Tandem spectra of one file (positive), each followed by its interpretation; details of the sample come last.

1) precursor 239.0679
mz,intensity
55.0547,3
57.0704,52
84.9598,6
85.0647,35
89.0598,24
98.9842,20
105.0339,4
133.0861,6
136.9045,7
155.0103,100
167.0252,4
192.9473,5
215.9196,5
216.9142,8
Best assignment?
Formula candidates: C8H16O6P+ 0.74; C13H12NaO3+ 0.10. The first would be C8H15O6P as [M+H]+. If C8H16O6P+: fragment formulas: 155.0103 C3H8O5P+, 133.0861 C6H13O3+, 98.9842 H4O4P+, 89.0598 C4H9O2+, 85.0647 C5H9O+, 57.0704 C4H9+. RT 1.9 min.

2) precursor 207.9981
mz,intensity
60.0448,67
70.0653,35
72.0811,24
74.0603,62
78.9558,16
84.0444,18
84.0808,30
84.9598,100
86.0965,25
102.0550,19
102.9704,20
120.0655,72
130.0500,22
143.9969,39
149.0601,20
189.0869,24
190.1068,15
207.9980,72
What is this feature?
Losses from the precursor: C5H7NO3 to 78.9558. RT 0.3 min.

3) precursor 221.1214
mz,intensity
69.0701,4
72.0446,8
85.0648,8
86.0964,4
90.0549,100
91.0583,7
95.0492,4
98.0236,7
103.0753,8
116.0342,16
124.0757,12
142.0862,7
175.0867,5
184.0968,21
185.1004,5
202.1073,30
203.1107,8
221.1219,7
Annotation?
[M+H]+ of C9H17NO5, probably pantothenic acid, CC(C)(CO)C(O)C(=O)NCCC(=O)O. What was isolated is the M+1 isotope of that ion. RT 0.6 min.

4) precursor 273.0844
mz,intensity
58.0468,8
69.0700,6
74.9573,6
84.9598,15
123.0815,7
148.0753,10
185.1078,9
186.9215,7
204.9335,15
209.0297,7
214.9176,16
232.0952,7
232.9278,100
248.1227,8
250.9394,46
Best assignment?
Reads as inorganic or metal-containing ion. RT 3.1 min.

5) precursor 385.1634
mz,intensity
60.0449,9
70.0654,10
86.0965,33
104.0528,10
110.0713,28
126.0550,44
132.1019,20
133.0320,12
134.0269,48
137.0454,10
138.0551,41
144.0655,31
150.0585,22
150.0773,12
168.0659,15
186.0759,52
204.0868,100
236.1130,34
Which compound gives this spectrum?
Formula candidates: C14H29N2O8S+ 0.09. By mass alone: 168.0659 C8H10NO3+, 150.0773 C6H8N5+, 144.0655 C6H10NO3+, 138.0551 C7H8NO2+, 132.1019 C6H14NO2+, 126.0550 C6H8NO2+, 110.0713 C5H8N3+, 86.0965 C5H12N+, 70.0654 C4H8N+, 60.0449 C2H6NO+. Possible markers: 110.0713 (histidine immonium), 86.0965 (leucine or isoleucine immonium). RT 0.4 min.

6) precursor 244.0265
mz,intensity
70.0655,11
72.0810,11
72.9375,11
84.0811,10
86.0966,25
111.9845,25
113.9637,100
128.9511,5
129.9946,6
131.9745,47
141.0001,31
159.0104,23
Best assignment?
Reads as inorganic or metal-containing ion. RT 1.0 min.

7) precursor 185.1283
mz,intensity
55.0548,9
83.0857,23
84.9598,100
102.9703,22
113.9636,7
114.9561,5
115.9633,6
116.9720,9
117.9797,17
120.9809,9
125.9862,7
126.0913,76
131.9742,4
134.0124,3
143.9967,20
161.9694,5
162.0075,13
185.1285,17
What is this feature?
Composition C9H17N2O2+; not identified further. This ion alone may not settle the call. Much of the strong signal is not assigned to this ion. RT 1.7 min.

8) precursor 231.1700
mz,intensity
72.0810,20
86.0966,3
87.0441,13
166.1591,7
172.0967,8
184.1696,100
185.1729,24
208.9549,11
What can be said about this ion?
Best ion formula, uncertain: C11H23N2O3+. RT 2.7 min.

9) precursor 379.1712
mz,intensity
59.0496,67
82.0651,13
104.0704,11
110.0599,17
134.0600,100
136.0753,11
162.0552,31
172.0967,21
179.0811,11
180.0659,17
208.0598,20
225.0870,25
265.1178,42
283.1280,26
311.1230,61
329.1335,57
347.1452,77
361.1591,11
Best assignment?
Best ion formula, uncertain: C15H27N2O9+. RT 0.4 min.
Assigned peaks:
  59.0496: C3H7O+
  82.0651: C5H8N+
  104.0704: C4H10NO2+
  110.0599: C6H8NO+
  134.0600: C8H8NO+
  136.0753: C8H10NO+
  162.0552: C9H8NO2+
  172.0967: C8H14NO3+
  179.0811: C9H11N2O2+
  180.0659: C9H10NO3+ (C6H17NO6 lost)
  208.0598: C10H10NO4+ (C5H17NO5 lost)
  265.1178: C13H17N2O4+ (C2H10O5 lost)
  283.1280: C13H19N2O5+ (C2H8O4 lost)
  311.1230: C14H19N2O6+ (CH8O3 lost)
  329.1335: C14H21N2O7+ (CH6O2 lost)
  347.1452: C14H23N2O8+ (CH4O lost)
  361.1591: C15H25N2O8+ (H2O lost)

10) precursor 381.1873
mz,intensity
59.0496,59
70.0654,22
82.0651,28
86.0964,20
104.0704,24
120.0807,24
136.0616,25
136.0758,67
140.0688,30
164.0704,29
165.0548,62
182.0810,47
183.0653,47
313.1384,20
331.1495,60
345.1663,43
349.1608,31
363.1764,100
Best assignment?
Formula candidates: C16H33N2O4S2+ 0.08. Losses from the precursor: H2O to 363.1764, CH4O to 349.1608, 2 H2O to 345.1663. By mass alone: 136.0758 C8H10NO+, 136.0616 C5H6N5+, 120.0807 C8H10N+, 104.0704 C4H10NO2+, 86.0964 C5H12N+, 82.0651 C5H8N+, 70.0654 C4H8N+, 59.0496 C3H7O+. Possible markers: 136.0758 (tyrosine immonium), 136.0616 (protonated adenine), 120.0807 (phenylalanine immonium). RT 0.5 min.

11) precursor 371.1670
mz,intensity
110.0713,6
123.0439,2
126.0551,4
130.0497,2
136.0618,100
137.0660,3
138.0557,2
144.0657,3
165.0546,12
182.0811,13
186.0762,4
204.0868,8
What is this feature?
Formula candidates: C14H23N6O6+ 0.30. By mass alone: 136.0618 C5H6N5+, 110.0713 C5H8N3+. Possible markers: 136.0618 (protonated adenine). RT 0.3 min.

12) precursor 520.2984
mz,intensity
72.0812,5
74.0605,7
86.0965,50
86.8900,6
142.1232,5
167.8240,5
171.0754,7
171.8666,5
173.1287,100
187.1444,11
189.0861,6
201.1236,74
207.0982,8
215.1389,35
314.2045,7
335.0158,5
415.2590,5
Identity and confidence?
Ion C22H42N5O9+, likely [M+H]+ of C22H41N5O9; structure open. RT 1.3 min.
Assigned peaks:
  72.0812: C4H10N+
  74.0605: C3H8NO+
  86.0965: C5H12N+
  142.1232: C8H16NO+
  173.1287: C8H17N2O2+
  187.1444: C9H19N2O2+
  189.0861: C7H13N2O4+
  201.1236: C9H17N2O3+
  207.0982: C7H15N2O5+
  215.1389: C10H19N2O3+
  314.2045: C10H28N5O6+

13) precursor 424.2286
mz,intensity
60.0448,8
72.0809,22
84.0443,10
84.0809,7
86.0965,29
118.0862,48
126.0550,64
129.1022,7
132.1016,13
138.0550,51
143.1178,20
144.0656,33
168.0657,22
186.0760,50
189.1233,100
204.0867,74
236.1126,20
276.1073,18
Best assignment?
Best ion formula, uncertain: C17H34N3O9+. RT 0.4 min.
Assigned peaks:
  60.0448: C2H6NO+
  72.0809: C4H10N+
  84.0443: C4H6NO+
  84.0809: C5H10N+
  86.0965: C5H12N+
  118.0862: C5H12NO2+
  126.0550: C6H8NO2+
  129.1022: C6H13N2O+
  132.1016: C6H14NO2+
  138.0550: C7H8NO2+
  143.1178: C7H15N2O+
  144.0656: C6H10NO3+
  168.0657: C8H10NO3+
  186.0760: C8H12NO4+
  189.1233: C8H17N2O3+
  204.0867: C8H14NO5+
  236.1126: C9H18NO6+ (C8H16N2O3 lost)
  276.1073: C11H18NO7+ (C6H16N2O2 lost)

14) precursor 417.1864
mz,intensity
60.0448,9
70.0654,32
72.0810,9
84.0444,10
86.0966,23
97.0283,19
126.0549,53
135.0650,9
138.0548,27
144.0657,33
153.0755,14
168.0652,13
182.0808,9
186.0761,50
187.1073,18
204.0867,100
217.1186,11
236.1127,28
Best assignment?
Formula candidates: C18H29N2O9+ 0.69. If C18H29N2O9+: assigned ions: 236.1127 C9H18NO6+, 217.1186 C9H17N2O4+, 204.0867 C8H14NO5+, 187.1073 C8H15N2O3+, 186.0761 C8H12NO4+, 182.0808 C9H12NO3+, 168.0652 C8H10NO3+, 153.0755 C5H13O5+, 144.0657 C6H10NO3+, 138.0548 C7H8NO2+, 135.0650 C5H11O4+, 126.0549 C6H8NO2+, 97.0283 C5H5O2+, 86.0966 C5H12N+, 84.0444 C4H6NO+, 72.0810 C4H10N+, 70.0654 C4H8N+, 60.0448 C2H6NO+. RT 0.4 min.

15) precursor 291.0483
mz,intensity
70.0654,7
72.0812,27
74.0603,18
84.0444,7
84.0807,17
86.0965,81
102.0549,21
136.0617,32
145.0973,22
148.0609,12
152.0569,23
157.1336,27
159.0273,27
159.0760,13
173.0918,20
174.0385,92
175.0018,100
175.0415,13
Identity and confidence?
By mass alone: 159.0760 C6H11N2O3+, 136.0617 C5H6N5+, 102.0549 C4H8NO2+, 86.0965 C5H12N+, 84.0807 C5H10N+, 84.0444 C4H6NO+, 74.0603 C3H8NO+, 72.0812 C4H10N+, 70.0654 C4H8N+. Possible markers: 136.0617 (protonated adenine), 86.0965 (leucine or isoleucine immonium), 84.0807 (lysine or pipecolate immonium). RT 0.4 min.

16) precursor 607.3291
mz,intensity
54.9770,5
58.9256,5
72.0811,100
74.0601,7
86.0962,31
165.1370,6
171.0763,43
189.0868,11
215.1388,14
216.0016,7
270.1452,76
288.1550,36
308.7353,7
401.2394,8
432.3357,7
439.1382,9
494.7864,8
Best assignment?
Ion C25H47N6O11+, likely [M+H]+ of C25H46N6O11; structure open. RT 1.8 min.
Assigned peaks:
  72.0811: C4H10N+
  74.0601: C3H8NO+
  86.0962: C5H12N+
  171.0763: C7H11N2O3+
  189.0868: C7H13N2O4+
  215.1388: C10H19N2O3+
  270.1452: C12H20N3O4+
  288.1550: C12H22N3O5+

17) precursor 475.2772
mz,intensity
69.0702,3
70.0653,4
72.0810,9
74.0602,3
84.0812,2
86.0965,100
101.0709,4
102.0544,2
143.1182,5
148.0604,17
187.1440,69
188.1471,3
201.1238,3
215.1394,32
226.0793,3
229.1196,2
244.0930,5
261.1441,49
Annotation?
Best ion formula, uncertain: C21H39N4O8+. RT 2.2 min.
Assigned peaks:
  70.0653: C4H8N+
  72.0810: C4H10N+
  86.0965: C5H12N+
  143.1182: C7H15N2O+
  148.0604: C5H10NO4+
  187.1440: C9H19N2O2+
  215.1394: C10H19N2O3+
  244.0930: C9H14N3O5+
  261.1441: C11H21N2O5+

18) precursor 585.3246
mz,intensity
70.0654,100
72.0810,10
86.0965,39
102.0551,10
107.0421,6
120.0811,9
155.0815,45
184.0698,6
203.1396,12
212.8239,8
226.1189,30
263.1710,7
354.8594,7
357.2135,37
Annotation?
Ion C26H45N6O9+, likely [M+H]+ of C26H44N6O9; structure open. Likely class: Polypeptides. RT 3.0 min.
Assigned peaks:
  70.0654: C4H8N+
  72.0810: C4H10N+
  86.0965: C5H12N+
  102.0551: C4H8NO2+
  120.0811: C8H10N+
  155.0815: C7H11N2O2+
  203.1396: C9H19N2O3+
  226.1189: C10H16N3O3+
  263.1710: C10H23N4O4+
  357.2135: C16H29N4O5+

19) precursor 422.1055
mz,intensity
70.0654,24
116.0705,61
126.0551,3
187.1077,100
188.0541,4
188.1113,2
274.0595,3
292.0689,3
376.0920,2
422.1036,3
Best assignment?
By mass alone: 116.0705 C5H10NO2+, 70.0654 C4H8N+. Possible markers: 70.0654 (proline immonium). RT 0.3 min.

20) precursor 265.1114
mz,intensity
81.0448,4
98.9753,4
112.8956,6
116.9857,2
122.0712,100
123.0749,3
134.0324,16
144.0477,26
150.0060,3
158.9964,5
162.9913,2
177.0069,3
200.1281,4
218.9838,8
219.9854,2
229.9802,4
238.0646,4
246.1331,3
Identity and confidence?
Composition C12H17N4OS+; not identified further. Likely class: Diazines. This scan alone may not settle the call. RT 0.3 min.
Assigned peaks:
  81.0448: C4H5N2+ (C8H12N2OS lost)
  122.0712: C6H8N3+ (C6H9NOS lost)
  144.0477: C6H10NOS+ (C6H7N3 lost)

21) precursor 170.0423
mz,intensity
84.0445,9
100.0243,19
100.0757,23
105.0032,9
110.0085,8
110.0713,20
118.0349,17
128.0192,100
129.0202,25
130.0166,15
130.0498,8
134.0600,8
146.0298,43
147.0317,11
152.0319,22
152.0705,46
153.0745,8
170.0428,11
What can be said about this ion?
Composition C5H9NNaO4+; not identified further. This ion alone may not settle the call. Much of the strong signal is not assigned to this ion. RT 0.3 min.

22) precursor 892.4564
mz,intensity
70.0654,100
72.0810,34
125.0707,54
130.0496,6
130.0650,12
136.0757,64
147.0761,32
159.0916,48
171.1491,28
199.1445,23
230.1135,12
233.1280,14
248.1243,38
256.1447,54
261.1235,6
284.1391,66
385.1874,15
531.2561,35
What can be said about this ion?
[M+H]+ of C44H61N9O11; probably CC(C)C(N)C(=O)NC(C(=O)NC(Cc1ccc(O)cc1)C(=O)N1CCCC1C(=O)NC(Cc1c[nH]c2ccccc12)C(=O)NC(C(=O)NC(CCC(N)=O)C(=O)O)C(C)O)C(C)C or a near isomer. Likely class: Polypeptides. RT 3.3 min.
Structure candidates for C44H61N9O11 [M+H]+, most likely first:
  CC(C)C(N)C(=O)NC(C(=O)NC(Cc1ccc(O)cc1)C(=O)N1CCCC1C(=O)NC(Cc1c[nH]c2ccccc12)C(=O)NC(C(=O)NC(CCC(N)=O)C(=O)O)C(C)O)C(C)C (77%)
  something else (23%)
Assigned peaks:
  70.0654: C4H8N+
  72.0810: C4H10N+
  125.0707: C6H9N2O+
  130.0496: C5H8NO3+
  130.0650: C9H8N+
  136.0757: C8H10NO+
  147.0761: C5H11N2O3+
  159.0916: C10H11N2+
  171.1491: C9H19N2O+
  199.1445: C10H19N2O2+
  230.1135: C9H16N3O4+
  233.1280: C13H17N2O2+
  248.1243: C9H18N3O5+
  256.1447: C15H18N3O+
  261.1235: C14H17N2O3+
  284.1391: C16H18N3O2+

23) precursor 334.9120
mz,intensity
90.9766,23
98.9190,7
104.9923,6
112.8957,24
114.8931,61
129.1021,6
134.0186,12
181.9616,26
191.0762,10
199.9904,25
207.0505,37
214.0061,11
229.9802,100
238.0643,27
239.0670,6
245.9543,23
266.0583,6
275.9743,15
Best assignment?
By mass alone: 129.1021 C6H13N2O+. RT 0.3 min.

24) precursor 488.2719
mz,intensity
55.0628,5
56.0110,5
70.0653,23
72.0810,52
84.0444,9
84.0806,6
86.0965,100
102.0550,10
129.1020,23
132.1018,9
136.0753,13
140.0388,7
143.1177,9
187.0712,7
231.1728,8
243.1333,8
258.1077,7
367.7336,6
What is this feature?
Best ion formula, uncertain: C21H38N5O8+. RT 2.4 min.
Assigned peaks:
  70.0653: C4H8N+
  72.0810: C4H10N+
  84.0444: C4H6NO+
  84.0806: C5H10N+
  86.0965: C5H12N+
  102.0550: C4H8NO2+
  129.1020: C6H13N2O+
  132.1018: C6H14NO2+
  136.0753: C8H10NO+
  143.1177: C7H15N2O+
  187.0712: C7H11N2O4+
  243.1333: C11H19N2O4+
  258.1077: C10H16N3O5+

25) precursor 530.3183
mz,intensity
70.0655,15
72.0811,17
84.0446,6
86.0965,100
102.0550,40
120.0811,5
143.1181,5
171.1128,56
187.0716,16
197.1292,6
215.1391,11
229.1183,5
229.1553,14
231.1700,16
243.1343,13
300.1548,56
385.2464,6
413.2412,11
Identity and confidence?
Best ion formula, uncertain: C24H44N5O8+. RT 2.9 min.
Structure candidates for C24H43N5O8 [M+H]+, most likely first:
  CCC(C)C(NC(=O)C(CCC(=O)O)NC(=O)CNC(=O)C(N)CC(C)C)C(=O)NC(C(=O)O)C(C)C (in silico) (9%)
  CC(C)CC(NC(=O)C(NC(=O)C(CC(C)C)NC(=O)C(CCC(=O)O)NC(=O)CN)C(C)C)C(=O)O (5%)
  something else (86%)
Assigned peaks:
  70.0655: C4H8N+
  72.0811: C4H10N+
  84.0446: C4H6NO+
  86.0965: C5H12N+
  102.0550: C4H8NO2+
  120.0811: C8H10N+
  143.1181: C7H15N2O+
  171.1128: C8H15N2O2+
  187.0716: C7H11N2O4+
  197.1292: C10H17N2O2+
  215.1391: C10H19N2O3+
  229.1183: C10H17N2O4+
  229.1553: C11H21N2O3+
  231.1700: C11H23N2O3+
  243.1343: C11H19N2O4+
  300.1548: C13H22N3O5+

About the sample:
Source: Mus musculus
Instrument: Q Exactive
Study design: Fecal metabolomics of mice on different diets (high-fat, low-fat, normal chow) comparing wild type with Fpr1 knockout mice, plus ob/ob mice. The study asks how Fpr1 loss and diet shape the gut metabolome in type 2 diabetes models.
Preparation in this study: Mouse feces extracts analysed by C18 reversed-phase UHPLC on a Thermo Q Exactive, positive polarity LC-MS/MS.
Medium: high-fat diet
Genotype: Fpr1 knockout
Material: feces
Project: SEED - Fpr1
Accession: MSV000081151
